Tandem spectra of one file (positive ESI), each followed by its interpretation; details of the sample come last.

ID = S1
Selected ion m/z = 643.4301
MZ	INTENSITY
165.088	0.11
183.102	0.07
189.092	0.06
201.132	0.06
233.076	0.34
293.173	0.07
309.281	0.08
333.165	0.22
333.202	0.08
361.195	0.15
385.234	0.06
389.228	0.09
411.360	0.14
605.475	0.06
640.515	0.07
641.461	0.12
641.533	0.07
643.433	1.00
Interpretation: No formula scored well. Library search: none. RT = 10.9 min

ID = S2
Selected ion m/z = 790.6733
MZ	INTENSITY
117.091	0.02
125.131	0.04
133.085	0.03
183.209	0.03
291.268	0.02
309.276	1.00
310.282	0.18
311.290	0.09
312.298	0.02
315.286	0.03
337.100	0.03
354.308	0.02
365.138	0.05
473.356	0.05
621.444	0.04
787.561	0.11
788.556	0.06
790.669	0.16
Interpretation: Ion formula probably C45H92NO9+. A better scan would help confirm this. RT = 11.0 min

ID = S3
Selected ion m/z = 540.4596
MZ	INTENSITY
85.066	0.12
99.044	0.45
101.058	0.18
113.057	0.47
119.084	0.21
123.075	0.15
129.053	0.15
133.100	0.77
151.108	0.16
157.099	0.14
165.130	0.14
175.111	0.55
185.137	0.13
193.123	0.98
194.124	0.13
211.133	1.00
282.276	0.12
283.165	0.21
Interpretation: By mass alone: 119.084 C9H11+, 99.044 C5H7O2+. No formula scored well. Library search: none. RT = 11.0 min

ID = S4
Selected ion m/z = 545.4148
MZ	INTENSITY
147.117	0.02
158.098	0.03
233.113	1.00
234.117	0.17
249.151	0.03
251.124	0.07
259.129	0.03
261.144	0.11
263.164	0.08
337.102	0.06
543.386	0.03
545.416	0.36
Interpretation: Ion formula probably C32H58NaO5+. A better scan would help confirm this. RT = 11.0 min.
Peak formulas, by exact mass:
- 545.416 = C32H58NaO5+ precursor
- 263.164 = C16H23O3+
- 251.124 = C12H20NaO4+
- 233.113 = C12H18NaO3+

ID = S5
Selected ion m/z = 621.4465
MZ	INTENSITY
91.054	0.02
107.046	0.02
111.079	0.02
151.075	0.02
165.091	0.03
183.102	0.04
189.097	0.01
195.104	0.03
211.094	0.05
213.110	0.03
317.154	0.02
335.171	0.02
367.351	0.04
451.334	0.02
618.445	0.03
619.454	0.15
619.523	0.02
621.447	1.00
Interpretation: Ion formula probably C38H62NaO5+. Another ion of the same compound would help confirm this. RT = 10.9 min

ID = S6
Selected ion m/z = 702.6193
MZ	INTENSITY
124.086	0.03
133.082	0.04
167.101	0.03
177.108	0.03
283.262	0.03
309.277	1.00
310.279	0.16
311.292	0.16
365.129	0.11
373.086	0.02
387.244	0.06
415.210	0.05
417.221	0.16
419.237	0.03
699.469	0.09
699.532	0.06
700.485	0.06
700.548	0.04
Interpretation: Ion formula probably C41H84NO7+. RT = 11.0 min.
Peak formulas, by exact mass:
- 309.277 = C20H37O2+

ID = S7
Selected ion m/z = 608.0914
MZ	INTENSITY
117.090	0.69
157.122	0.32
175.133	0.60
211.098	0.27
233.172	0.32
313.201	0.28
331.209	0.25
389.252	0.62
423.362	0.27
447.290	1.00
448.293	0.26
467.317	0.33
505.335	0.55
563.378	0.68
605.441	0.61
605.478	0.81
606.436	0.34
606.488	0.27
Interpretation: By mass alone: 157.122 C9H17O2+. No formula scored well. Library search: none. RT = 11.0 min

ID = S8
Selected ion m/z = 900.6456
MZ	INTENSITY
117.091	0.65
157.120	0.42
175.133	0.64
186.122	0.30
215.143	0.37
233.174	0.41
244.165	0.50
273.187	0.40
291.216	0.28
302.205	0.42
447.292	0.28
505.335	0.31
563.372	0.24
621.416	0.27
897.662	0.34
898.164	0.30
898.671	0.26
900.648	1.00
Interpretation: By mass alone: 117.091 C6H13O2+. No formula scored well. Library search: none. RT = 10.9 min

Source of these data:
Organism: Homo sapiens
Instrument: maXis
Study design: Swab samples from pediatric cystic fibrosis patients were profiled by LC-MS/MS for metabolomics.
Clinical group: pediatric cystic fibrosis
Method: maXis LC-MS/MS
Study: Pediatric CF samples
Tags: Cystic fibrosis, pediatric
MassIVE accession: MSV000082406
